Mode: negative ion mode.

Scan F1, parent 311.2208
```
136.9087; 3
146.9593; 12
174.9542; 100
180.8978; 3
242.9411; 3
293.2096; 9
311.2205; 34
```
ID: Best ion formula, uncertain: C18H31O4-. Much of the strong signal is not assigned to this ion. The spectrum may be mixed. Eluted at 13.4 min. Energy setting: 25.

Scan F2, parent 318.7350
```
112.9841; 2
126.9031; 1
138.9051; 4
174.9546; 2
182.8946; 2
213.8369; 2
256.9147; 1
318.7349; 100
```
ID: Reads as inorganic or metal-containing ion. Eluted at 13.4 min. Energy setting: 25.

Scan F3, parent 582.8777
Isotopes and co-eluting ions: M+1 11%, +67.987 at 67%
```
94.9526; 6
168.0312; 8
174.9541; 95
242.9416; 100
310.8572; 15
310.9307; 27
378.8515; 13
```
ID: Reads as inorganic or metal-containing ion. Eluted at 13.4 min. Energy setting: 25.

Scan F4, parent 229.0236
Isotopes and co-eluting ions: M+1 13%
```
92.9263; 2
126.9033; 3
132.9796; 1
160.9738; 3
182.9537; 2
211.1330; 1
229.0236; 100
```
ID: Reads as inorganic or metal-containing ion. Eluted at 13.4 min. Energy setting: 25.

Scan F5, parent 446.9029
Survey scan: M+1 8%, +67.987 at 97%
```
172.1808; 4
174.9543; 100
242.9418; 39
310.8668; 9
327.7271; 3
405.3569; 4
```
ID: Reads as inorganic or metal-containing ion. Eluted at 13.4 min. Energy setting: 25.

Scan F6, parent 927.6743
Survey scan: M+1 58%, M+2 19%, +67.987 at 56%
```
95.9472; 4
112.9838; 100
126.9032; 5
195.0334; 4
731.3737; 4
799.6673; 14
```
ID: Best ion formula, uncertain: C49H97N2NaO10P-. This ion alone may not settle the call. Eluted at 13.4 min. Energy setting: 25.
Peak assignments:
- 112.9838 C2H2NaO4-

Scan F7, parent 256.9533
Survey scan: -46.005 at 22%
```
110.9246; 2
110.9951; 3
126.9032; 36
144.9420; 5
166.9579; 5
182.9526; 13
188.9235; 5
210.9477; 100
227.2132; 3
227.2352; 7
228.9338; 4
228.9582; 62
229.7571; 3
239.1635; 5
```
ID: Reads as inorganic or metal-containing ion. Eluted at 13.4 min. Energy setting: 25.

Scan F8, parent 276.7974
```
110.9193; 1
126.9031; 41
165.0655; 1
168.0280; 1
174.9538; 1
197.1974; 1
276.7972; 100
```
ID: Reads as inorganic or metal-containing ion. This scan alone may not settle the call. Eluted at 13.4 min. Energy setting: 25.

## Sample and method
Sample origin: Mus musculus
MS platform: Thermo Q Exactive Plus Orbitrap
Run details: method: negative mode, reversed phase C18; time: 16 weeks; genotype: LBP overexpression knock-in (LBP KI/KI); material: liver; treatment: normal diet; chromatography: Reversed phase; ACQUITY UPLC CSH C18 (100 x 2.1mm,1.7um)
Project: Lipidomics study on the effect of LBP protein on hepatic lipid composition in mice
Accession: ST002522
